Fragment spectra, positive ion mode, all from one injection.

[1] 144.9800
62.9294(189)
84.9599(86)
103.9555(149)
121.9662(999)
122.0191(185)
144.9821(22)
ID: Likely inorganic or metal-containing ion. (p = 0.80). Elutes at 6.7 min.

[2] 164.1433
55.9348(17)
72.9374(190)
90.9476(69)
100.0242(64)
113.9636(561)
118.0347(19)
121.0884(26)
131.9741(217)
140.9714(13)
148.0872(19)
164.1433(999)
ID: Likely inorganic or metal-containing ion. (p = 0.80). Elutes at 6.2 min.

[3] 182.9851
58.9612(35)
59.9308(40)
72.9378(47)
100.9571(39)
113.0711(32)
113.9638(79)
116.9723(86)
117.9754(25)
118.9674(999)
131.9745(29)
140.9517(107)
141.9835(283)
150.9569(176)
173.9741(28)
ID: Likely inorganic or metal-containing ion. (p = 0.80). Elutes at 6.5 min.

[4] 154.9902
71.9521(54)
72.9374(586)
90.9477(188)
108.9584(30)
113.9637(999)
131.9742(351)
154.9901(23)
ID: Likely inorganic or metal-containing ion. (p = 0.80). Elutes at 6.6 min.

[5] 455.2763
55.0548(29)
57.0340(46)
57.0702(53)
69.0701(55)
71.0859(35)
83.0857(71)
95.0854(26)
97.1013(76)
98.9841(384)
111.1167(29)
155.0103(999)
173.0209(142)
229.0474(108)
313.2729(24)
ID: A weak lead: LPG O-15:1, C21H43O8P, [M+H]+. (p = 0.51). Elutes at 6.3 min.
Annotated peaks: 57.0340 C3H5O+; 57.0702 C4H9+; 69.0701 C5H9+; 83.0857 C6H11+; 97.1013 C7H13+; 98.9841 H4O4P+; 155.0103 C3H8O5P+; 173.0209 C3H10O6P+; 229.0474 C6H14O7P+

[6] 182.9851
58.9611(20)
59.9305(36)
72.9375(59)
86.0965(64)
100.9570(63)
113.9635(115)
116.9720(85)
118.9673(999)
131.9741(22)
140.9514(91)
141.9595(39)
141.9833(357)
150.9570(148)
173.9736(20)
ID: Likely inorganic or metal-containing ion. (p = 0.80). Elutes at 6.2 min.

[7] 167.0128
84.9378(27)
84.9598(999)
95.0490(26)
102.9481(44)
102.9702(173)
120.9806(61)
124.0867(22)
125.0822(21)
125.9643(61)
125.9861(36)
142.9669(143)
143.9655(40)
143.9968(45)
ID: Likely inorganic or metal-containing ion. (p = 0.80). Elutes at 6.2 min.

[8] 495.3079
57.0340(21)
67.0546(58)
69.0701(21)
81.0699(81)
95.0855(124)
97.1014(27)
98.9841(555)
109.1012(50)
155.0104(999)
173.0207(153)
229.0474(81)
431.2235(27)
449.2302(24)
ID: C24H48O8P+; most likely C24H47O8P as [M+H]+. No structure assigned. Likely class: Glycerophospholipids. (p = 0.99). Elutes at 6.8 min.
Annotated peaks: 67.0546 C5H7+; 81.0699 C6H9+; 95.0855 C7H11+; 98.9841 H4O4P+; 109.1012 C8H13+; 155.0104 C3H8O5P+; 173.0207 C3H10O6P+; 229.0474 C6H14O7P+

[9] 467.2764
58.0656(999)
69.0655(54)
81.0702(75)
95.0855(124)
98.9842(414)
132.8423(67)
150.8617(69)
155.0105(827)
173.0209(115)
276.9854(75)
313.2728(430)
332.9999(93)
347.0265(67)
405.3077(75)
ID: C22H44O8P+; most likely C22H43O8P as [M+H]+. No structure assigned. Likely class: Glycerophospholipids. A better scan would help confirm this. (p = 0.87). Elutes at 6.3 min.
Annotated peaks: 81.0702 C6H9+; 95.0855 C7H11+; 98.9842 H4O4P+; 155.0105 C3H8O5P+; 173.0209 C3H10O6P+; 313.2728 C19H37O3+

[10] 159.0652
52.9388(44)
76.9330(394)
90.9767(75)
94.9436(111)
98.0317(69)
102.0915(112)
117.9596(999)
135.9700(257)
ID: Likely inorganic or metal-containing ion. (p = 0.80). Elutes at 6.9 min.

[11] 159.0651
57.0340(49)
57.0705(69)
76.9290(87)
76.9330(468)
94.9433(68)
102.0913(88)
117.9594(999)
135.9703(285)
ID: Likely inorganic or metal-containing ion. (p = 0.80). Elutes at 6.4 min.

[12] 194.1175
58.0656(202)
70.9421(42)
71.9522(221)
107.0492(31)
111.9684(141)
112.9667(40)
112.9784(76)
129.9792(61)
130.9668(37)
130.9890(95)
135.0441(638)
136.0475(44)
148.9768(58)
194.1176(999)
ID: C11H16NO2+; most likely C11H16NO2 as [M]+. No structure assigned. (p = 0.81). Elutes at 6.6 min.
Possible structures for C11H16NO2 [M]+ (probability): (4-carboxyphenyl)methyl-trimethylazanium, C[N+](C)(C)Cc1ccc(C(=O)O)cc1 (48%); (3-carboxyphenyl)methyl-trimethylazanium, C[N+](C)(C)Cc1cccc(C(=O)O)c1 (3%); something else (49%)
Annotated peaks: 58.0656 C3H8N+; 107.0492 C7H7O+; 135.0441 C8H7O2+; 194.1176 precursor

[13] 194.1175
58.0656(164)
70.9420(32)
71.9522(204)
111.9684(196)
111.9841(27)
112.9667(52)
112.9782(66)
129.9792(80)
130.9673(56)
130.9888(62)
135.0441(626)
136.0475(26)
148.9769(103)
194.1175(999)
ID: C11H16NO2+; most likely C11H16NO2 as [M]+. No structure assigned. (p = 0.74). Elutes at 7.0 min.
Possible structures for C11H16NO2 [M]+ (probability): (4-carboxyphenyl)methyl-trimethylazanium, C[N+](C)(C)Cc1ccc(C(=O)O)cc1 (53%); something else (47%)
Annotated peaks: 58.0656 C3H8N+; 135.0441 C8H7O2+; 194.1175 precursor

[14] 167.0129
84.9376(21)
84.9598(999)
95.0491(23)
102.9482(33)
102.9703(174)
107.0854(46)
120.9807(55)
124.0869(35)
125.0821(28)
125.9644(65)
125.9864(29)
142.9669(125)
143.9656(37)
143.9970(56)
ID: Likely inorganic or metal-containing ion. (p = 0.80). Elutes at 6.7 min.

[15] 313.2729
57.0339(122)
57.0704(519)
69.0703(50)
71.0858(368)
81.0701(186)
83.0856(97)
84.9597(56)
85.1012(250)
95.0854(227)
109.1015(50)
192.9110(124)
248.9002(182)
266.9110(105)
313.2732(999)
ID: Likely the lipid MG 16:0 (C19H38O4, [M+H-H2O]+). (p = 0.81). Elutes at 6.2 min.
Annotated peaks: 57.0339 C3H5O+; 57.0704 C4H9+; 69.0703 C5H9+; 71.0858 C5H11+; 81.0701 C6H9+; 83.0856 C6H11+; 85.1012 C6H13+; 95.0854 C7H11+; 109.1015 C8H13+; 313.2732 precursor

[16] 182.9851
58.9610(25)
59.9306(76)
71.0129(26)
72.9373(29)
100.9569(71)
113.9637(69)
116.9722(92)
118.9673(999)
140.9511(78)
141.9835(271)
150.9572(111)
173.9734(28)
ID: Likely inorganic or metal-containing ion. (p = 0.80). Elutes at 6.9 min.

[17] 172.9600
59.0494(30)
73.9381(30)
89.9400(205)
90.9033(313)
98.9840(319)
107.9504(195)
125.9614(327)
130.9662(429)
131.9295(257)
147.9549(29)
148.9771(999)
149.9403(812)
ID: Likely inorganic or metal-containing ion. (p = 0.80). Elutes at 6.3 min.

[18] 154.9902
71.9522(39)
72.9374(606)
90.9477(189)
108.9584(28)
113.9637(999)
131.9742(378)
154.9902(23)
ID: Likely inorganic or metal-containing ion. (p = 0.80). Elutes at 6.4 min.

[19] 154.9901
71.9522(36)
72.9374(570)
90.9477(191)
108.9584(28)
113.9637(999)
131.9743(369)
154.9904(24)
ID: Likely inorganic or metal-containing ion. (p = 0.80). Elutes at 7.0 min.

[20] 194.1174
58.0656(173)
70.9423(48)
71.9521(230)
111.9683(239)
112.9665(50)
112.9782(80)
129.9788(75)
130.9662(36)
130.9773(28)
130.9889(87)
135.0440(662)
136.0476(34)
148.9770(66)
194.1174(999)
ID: C11H16NO2+; most likely C11H16NO2 as [M]+. No structure assigned. (p = 0.81). Elutes at 6.3 min.
Possible structures for C11H16NO2 [M]+ (probability): (4-carboxyphenyl)methyl-trimethylazanium, C[N+](C)(C)Cc1ccc(C(=O)O)cc1 (48%); (3-carboxyphenyl)methyl-trimethylazanium, C[N+](C)(C)Cc1cccc(C(=O)O)c1 (3%); something else (49%)
Annotated peaks: 58.0656 C3H8N+; 135.0440 C8H7O2+; 194.1174 precursor

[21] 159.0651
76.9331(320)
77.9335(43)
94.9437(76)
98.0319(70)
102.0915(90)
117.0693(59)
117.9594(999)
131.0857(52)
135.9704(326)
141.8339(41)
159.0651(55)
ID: Likely inorganic or metal-containing ion. (p = 0.80). Elutes at 6.1 min.

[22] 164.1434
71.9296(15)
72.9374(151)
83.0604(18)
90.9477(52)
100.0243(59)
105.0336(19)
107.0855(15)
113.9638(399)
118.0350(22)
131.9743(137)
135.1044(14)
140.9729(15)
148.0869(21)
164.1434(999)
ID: Likely inorganic or metal-containing ion. (p = 0.80). Elutes at 6.6 min.

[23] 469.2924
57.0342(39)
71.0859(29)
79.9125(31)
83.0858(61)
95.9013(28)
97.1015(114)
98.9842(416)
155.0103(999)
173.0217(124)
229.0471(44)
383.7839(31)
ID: A weak lead: LPG O-16:1, C22H45O8P, [M+H]+. (p = 0.69). Elutes at 6.9 min.
Annotated peaks: 83.0858 C6H11+; 97.1015 C7H13+; 98.9842 H4O4P+; 155.0103 C3H8O5P+; 173.0217 C3H10O6P+; 229.0471 C6H14O7P+

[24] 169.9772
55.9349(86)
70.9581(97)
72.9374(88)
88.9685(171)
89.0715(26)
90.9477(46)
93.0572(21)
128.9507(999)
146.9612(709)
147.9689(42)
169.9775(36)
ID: Likely inorganic or metal-containing ion. (p = 0.80). Elutes at 6.3 min.

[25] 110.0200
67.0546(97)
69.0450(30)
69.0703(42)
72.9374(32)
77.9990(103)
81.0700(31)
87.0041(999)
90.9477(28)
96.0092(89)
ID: Probably not a sample metabolite as such: magnesium adduct ion, MgC2H4N3O+. A better scan would help confirm this. (p = 0.90). Elutes at 6.5 min.

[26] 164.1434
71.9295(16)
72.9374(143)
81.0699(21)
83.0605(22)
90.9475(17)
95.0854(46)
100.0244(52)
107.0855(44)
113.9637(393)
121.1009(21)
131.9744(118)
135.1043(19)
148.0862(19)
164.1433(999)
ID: Likely inorganic or metal-containing ion. A better scan would help confirm this. (p = 0.78). Elutes at 7.0 min.

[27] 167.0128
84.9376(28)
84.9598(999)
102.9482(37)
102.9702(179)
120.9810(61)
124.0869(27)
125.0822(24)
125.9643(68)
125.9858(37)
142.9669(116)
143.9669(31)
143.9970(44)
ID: Likely inorganic or metal-containing ion. (p = 0.80). Elutes at 6.6 min.

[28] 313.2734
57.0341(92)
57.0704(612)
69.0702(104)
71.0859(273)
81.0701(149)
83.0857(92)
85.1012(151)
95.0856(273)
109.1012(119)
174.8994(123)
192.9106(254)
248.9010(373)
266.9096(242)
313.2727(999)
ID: Likely the lipid MG 16:0 (C19H38O4, [M+H-H2O]+). (p = 0.76). Elutes at 6.6 min.
Annotated peaks: 57.0341 C3H5O+; 57.0704 C4H9+; 69.0702 C5H9+; 71.0859 C5H11+; 81.0701 C6H9+; 83.0857 C6H11+; 85.1012 C6H13+; 95.0856 C7H11+; 109.1012 C8H13+; 313.2727 precursor

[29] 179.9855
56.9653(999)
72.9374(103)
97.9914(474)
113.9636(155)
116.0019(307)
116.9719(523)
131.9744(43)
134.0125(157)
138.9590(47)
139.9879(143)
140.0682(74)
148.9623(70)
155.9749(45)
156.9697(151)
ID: Likely inorganic or metal-containing ion. (p = 0.80). Elutes at 6.7 min.

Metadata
Sample origin: Rattus
Mass spectrometer: Q Exactive
Preparation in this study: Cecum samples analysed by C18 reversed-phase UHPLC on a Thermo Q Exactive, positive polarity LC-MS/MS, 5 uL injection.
Material: cecum
Method: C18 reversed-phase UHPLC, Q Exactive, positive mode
Data set: SEED - Rat Cecum
